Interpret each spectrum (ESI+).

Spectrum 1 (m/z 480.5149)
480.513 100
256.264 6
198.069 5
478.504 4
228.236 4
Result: Tentative composition C32H66NO+. A better scan would help confirm this. It comes off at 616 s.

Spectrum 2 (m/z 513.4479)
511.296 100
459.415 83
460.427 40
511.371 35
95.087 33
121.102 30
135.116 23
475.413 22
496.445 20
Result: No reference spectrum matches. No formula scored well. Precursor loses 3 H2O to 459.415. Fragments with one fitting formula: 135.116 C10H15+. It comes off at 566 s.

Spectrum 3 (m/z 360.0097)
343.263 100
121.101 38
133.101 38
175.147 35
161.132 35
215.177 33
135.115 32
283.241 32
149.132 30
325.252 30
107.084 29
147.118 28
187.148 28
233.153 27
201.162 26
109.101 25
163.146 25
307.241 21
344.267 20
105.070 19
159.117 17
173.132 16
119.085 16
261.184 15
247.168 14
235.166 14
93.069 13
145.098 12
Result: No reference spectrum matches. No formula scored well. Fragments with one fitting formula: 159.117 C12H15+, 149.132 C11H17+, 133.101 C10H13+, 121.101 C9H13+, 119.085 C9H11+, 109.101 C8H13+, 93.069 C7H9+. It comes off at 337 s.

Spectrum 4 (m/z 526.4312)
133.085 100
89.060 68
327.200 43 C14H31O8+
177.107 25
283.179 19
328.200 14
Result: Likely formula C27H56O8 ([M+NH4]+, ion C27H60NO8+). Class: Organooxygen compounds. A better scan would help confirm this. (p = 0.86). It comes off at 458 s.
Candidates for C27H56O8 [M+NH4]+, with the chance of each: CCCCCCCCCCCCCOCCOCCOCCOCCOCCOCCOCCO (16%); CCCCCCCCCCCC(C)OCCOCCOCCOCCOCCOCCOCCO (in silico) (5%); not listed (79%)

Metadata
Sample origin: Mus musculus
MS platform: impact
Sample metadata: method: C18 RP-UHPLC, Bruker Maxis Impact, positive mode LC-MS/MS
